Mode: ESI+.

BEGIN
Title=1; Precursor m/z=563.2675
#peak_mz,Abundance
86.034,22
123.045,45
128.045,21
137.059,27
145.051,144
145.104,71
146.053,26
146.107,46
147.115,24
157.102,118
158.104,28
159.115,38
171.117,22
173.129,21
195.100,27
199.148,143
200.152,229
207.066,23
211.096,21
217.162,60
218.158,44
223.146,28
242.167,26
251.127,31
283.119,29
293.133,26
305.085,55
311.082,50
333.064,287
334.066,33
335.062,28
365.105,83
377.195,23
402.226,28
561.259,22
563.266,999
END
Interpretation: By mass alone: 157.102 C12H13+. Elutes at 4.3 min.

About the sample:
Source given for the study: Homo sapiens
Mass spectrometer: maXis
Extract: ethanol
Method: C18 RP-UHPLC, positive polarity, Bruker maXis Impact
Material: potatoes
Title: CIAO C18-LC-MS/MS Positive Polarity
